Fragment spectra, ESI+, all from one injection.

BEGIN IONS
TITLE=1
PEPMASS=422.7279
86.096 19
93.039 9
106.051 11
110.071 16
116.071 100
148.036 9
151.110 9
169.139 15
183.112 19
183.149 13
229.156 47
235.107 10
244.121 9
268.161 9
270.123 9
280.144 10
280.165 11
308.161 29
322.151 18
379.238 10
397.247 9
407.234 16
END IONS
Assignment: Fragments with one fitting formula: 116.071 C5H10NO2+, 86.096 C5H12N+. Possible markers: 86.096 (leucine or isoleucine immonium). Eluted at 196 s.

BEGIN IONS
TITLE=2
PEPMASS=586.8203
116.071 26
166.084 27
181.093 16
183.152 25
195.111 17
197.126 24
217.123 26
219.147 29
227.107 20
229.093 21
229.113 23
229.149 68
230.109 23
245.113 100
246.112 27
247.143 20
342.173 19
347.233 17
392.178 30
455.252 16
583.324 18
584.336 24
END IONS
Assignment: Fragments with one fitting formula: 116.071 C5H10NO2+. Eluted at 227 s.

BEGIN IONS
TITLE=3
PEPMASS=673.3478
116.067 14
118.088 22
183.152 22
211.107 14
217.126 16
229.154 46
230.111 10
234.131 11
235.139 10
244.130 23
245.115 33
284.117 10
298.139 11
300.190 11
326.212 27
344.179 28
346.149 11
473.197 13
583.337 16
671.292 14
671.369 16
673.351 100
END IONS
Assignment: Tentative composition C31H50N6NaO9+. Another ion of the same compound would help confirm this. Confidence 0.74. Eluted at 239 s.
Peak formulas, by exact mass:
  118.088 C5H12NO2+
  217.126 C6H18N4NaO3+
  673.351 C31H50N6NaO9+ precursor

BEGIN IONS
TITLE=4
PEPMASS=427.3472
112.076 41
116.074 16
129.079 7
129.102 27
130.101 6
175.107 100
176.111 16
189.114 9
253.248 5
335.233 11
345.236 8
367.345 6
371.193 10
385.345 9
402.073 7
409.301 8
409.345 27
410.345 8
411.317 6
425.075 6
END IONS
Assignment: Ion C24H47N2O4+, likely [M+H]+ of C24H46N2O4; structure open. Class: Carboxylic acids and derivatives. A better scan would help confirm this. Confidence 0.91. Eluted at 397 s.
Ranked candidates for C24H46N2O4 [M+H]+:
  CCCCCCCCCCCCCCCCC(=O)NC(CCCNC(C)=O)C(=O)O (in silico): 14%
  CCCCCCCCCCCCCCCCC(=O)NCCCC(NC(C)=O)C(=O)O (in silico): 6%
  other: 80%
Peak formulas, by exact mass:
  112.076 C6H10NO+
  129.102 C6H13N2O+
  175.107 C7H15N2O3+
  385.345 C22H45N2O3+
  409.345 C24H45N2O3+
  411.317 C23H43N2O4+

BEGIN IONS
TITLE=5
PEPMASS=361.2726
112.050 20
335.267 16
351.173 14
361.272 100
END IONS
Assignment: Tentative composition C23H37O3+. Possibly formed in the source. Eluted at 432 s.

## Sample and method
Organism: Staphylococcus epidermidis
MS platform: maXis
Study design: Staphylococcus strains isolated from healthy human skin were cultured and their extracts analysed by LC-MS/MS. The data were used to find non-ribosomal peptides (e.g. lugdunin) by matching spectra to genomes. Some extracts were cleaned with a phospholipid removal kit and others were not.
Extract: methanol
Setting: healthy human skin isolate
Material: bacterial culture supernatant extract
Medium: Tryptic Soy Broth
Dataset: Staphylococcus healthy skin isolates
Accession: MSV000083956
